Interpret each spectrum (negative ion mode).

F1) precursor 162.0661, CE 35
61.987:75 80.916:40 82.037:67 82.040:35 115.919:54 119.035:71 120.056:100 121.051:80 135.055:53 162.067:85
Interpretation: Mass differences fit C2H2O to 120.056. Low-mass fragments fit 82.040 C3H4N3-. The spectrum may be mixed. Observed at 7.9 min.

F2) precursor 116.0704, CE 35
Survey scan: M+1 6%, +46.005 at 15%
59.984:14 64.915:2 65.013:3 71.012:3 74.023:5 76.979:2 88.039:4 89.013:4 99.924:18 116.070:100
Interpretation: Mass differences fit C2H4 to 88.039, C3H6 to 74.023, C2H7N to 71.012. Low-mass fragments fit 88.039 C3H6NO2-, 74.023 C2H4NO2-, 71.012 C3H3O2-. Observed at 7.9 min.

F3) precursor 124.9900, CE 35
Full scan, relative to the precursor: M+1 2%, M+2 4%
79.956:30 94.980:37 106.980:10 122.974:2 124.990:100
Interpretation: Reads as inorganic or metal-containing ion. Observed at 7.9 min.

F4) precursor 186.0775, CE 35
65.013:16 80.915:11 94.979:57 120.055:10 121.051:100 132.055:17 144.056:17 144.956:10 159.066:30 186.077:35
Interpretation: Likely formula C9H9N5 ([M-H]-, ion C9H8N5-). A better scan would help confirm this. Observed at 7.9 min.
Assigned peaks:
  186.077 C9H8N5- (precursor)
  159.066 C8H7N4- (HCN lost)
  144.056 C8H6N3- (CH2N2 lost)
  132.055 C7H6N3- (C2H2N2 lost)
  121.051 C5H5N4- (C4H3N lost)
  120.055 C6H6N3- (C3H2N2 lost)
  65.013 C3HN2-

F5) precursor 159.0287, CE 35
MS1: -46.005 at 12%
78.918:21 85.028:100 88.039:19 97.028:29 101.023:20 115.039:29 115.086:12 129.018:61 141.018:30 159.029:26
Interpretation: Ion formula probably C6H7O5-. A better scan would help confirm this. Observed at 7.9 min.
Assigned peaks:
  159.029 C6H7O5- (precursor)
  141.018 C6H5O4- (H2O lost)
  129.018 C5H5O4- (CH2O lost)
  115.039 C5H7O3- (CO2 lost)
  101.023 C4H5O3- (C2H2O2 lost)
  97.028 C5H5O2- (CH2O3 lost)
  85.028 C4H5O2- (C2H2O3 lost)

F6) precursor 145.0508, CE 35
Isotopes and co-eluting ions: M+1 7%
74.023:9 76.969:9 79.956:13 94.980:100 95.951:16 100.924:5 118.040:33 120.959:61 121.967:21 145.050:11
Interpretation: Ion formula probably C7H5N4-. Observed at 8.0 min.

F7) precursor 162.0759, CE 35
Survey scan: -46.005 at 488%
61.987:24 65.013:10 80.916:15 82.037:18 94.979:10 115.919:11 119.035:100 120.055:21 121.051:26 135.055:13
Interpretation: Ion formula probably C6H12NO4-. This ion alone may not settle the call. Observed at 8.0 min.

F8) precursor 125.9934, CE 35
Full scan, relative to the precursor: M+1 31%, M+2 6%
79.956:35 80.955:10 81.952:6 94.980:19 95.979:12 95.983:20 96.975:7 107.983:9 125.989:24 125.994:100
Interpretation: Reads as inorganic or metal-containing ion. Observed at 8.0 min.

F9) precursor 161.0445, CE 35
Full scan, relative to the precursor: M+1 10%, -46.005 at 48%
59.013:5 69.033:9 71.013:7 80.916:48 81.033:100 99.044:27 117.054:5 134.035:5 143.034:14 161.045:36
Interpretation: Ion formula probably C6H9O5-. Observed at 8.0 min.
Assigned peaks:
  161.045 C6H9O5- (precursor)
  143.034 C6H7O4- (H2O lost)
  117.054 C5H9O3- (CO2 lost)
  99.044 C5H7O2- (CH2O3 lost)
  81.033 C5H5O- (CH4O4 lost)
  71.013 C3H3O2- (C3H6O3 lost)
  69.033 C4H5O- (C2H4O4 lost)
  59.013 C2H3O2-

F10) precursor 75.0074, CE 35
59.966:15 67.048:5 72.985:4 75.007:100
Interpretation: Reads as inorganic or metal-containing ion. A better scan would help confirm this. The spectrum may be mixed. Observed at 8.1 min.

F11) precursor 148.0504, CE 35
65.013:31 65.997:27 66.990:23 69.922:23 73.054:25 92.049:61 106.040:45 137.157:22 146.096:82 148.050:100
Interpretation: Mass differences fit C2H2O to 106.040. Low-mass fragments fit 106.040 C5H4N3-, 92.049 C6H6N-. The spectrum may be mixed. Observed at 8.1 min.

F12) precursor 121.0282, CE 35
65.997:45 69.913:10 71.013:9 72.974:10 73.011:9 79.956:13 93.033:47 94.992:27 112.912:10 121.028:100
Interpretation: Mass differences fit CO to 93.033. Observed at 8.1 min.

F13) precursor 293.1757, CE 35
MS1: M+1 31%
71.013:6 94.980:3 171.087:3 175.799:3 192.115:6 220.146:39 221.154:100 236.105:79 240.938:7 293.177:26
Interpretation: Ion formula C17H25O4-; adduct and structure open. A better scan would help confirm this. Observed at 8.1 min.

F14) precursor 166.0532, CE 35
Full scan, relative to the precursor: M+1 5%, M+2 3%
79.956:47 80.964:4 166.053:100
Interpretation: Reads as inorganic or metal-containing ion. A better scan would help confirm this. Observed at 8.1 min.

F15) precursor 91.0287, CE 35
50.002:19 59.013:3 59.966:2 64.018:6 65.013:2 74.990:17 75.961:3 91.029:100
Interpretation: Mass differences fit HCN to 64.018. Low-mass fragments fit 64.018 C4H2N-. The spectrum may be mixed. Observed at 8.2 min.

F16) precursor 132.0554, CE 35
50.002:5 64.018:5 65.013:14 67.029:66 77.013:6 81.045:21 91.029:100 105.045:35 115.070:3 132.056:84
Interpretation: Mass differences fit HCN to 105.045. Low-mass fragments fit 105.045 C6H5N2-, 91.029 C5H3N2-. Observed at 8.2 min.

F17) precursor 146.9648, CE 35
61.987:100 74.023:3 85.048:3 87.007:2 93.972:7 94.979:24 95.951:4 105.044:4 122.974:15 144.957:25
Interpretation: Reads as inorganic or metal-containing ion. Observed at 8.2 min.

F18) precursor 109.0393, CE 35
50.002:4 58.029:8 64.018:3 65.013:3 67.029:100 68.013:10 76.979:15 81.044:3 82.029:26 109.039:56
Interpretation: Mass differences fit HCN to 82.029, C2H2O to 67.029. Low-mass fragments fit 82.029 C4H4NO-, 68.013 C3H2NO-, 67.029 C3H3N2-. Observed at 8.3 min.

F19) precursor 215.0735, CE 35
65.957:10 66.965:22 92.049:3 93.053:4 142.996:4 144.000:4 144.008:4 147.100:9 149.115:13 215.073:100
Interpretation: Unknown. Observed at 8.3 min.

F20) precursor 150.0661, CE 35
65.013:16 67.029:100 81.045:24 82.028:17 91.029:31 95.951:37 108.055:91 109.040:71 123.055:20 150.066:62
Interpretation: Ion formula probably C7H8N3O-. A better scan would help confirm this. Observed at 8.3 min.
Assigned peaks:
  150.066 C7H8N3O- (precursor)
  123.055 C6H7N2O- (HCN lost)
  109.040 C5H5N2O- (C2H3N lost)
  108.055 C5H6N3- (C2H2O lost)
  91.029 C5H3N2- (C2H5NO lost)
  82.028 C4H4NO- (C3H4N2 lost)
  81.045 C4H5N2- (C3H3NO lost)
  67.029 C3H3N2- (C4H5NO lost)
  65.013 C3HN2- (C4H7NO lost)

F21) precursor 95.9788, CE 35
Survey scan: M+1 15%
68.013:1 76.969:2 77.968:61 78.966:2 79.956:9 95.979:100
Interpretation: Reads as inorganic or metal-containing ion. Observed at 8.3 min.

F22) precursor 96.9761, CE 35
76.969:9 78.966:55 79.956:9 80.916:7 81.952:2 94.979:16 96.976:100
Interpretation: Reads as inorganic or metal-containing ion. The spectrum may be mixed. Observed at 8.3 min.

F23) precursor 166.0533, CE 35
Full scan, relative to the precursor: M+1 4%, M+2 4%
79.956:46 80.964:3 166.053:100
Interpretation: Reads as inorganic or metal-containing ion. A better scan would help confirm this. Observed at 8.3 min.

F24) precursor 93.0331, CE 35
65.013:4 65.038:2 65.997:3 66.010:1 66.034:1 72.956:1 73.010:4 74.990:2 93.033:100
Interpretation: Mass differences fit CO to 65.038. Low-mass fragments fit 65.038 C5H5-. Observed at 8.4 min.

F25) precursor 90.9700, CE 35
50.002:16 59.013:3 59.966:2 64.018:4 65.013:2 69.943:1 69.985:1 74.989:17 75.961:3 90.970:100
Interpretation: No annotation. Observed at 8.4 min.

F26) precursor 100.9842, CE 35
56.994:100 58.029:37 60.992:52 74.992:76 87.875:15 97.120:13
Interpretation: Mass differences fit CO2 to 56.994. Observed at 8.4 min.

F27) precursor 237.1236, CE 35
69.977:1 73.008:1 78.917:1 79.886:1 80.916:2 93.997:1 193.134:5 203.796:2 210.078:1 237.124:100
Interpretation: Reads as inorganic or metal-containing ion. A better scan would help confirm this. Observed at 8.4 min.

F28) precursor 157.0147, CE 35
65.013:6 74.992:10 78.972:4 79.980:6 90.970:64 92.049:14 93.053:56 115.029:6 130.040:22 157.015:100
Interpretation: Low-mass fragments fit 92.049 C6H6N-. The spectrum may be mixed. Observed at 8.5 min.

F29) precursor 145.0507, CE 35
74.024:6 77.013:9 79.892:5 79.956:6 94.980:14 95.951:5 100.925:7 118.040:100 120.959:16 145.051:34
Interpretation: Likely formula C7H6N4 ([M-H]-, ion C7H5N4-). A better scan would help confirm this. Observed at 8.5 min.
Assigned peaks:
  145.051 C7H5N4- (precursor)
  118.040 C6H4N3- (HCN lost)
  77.013 C4HN2- (C3H4N2 lost)

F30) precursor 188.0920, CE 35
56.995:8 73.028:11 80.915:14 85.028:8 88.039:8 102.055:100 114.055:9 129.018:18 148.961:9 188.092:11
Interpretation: Likely formula C8H15NO4 ([M-H]-, ion C8H14NO4-). Observed at 8.5 min.
Assigned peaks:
  188.092 C8H14NO4- (precursor)
  129.018 C5H5O4- (C3H9N lost)
  114.055 C5H8NO2- (C3H6O2 lost)
  102.055 C4H8NO2- (C4H6O2 lost)
  88.039 C3H6NO2-
  85.028 C4H5O2-
  73.028 C3H5O2-

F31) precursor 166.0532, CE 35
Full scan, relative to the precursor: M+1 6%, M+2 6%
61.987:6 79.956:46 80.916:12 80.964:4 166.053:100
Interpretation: Reads as inorganic or metal-containing ion. Observed at 8.5 min.

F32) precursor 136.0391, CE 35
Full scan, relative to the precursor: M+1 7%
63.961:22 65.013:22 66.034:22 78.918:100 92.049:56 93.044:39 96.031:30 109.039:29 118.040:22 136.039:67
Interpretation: Mass differences fit CO2 to 92.049. Low-mass fragments fit 92.049 C6H6N-, 66.034 C4H4N-. Observed at 8.5 min.

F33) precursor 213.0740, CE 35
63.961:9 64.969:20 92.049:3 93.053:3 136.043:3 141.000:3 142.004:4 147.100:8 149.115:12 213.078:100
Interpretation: Low-mass fragments fit 92.049 C6H6N-. The spectrum may be mixed. Observed at 8.6 min.

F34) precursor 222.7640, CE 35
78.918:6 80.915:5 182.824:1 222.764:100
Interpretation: Reads as inorganic or metal-containing ion. Observed at 8.6 min.

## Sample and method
Mass spectrometer: Q Exactive
Material: marine particulate matter on filter
Dose: 90 nM
Setting: Puget Sound seawater, 8 m depth, summer
Time: 96 hours
Latitude and longitude as deposited: 48.15 N, 123.01 W
Method: HILIC negative mode DDA
Treatment: 13C7,15N-labelled homarine
Project: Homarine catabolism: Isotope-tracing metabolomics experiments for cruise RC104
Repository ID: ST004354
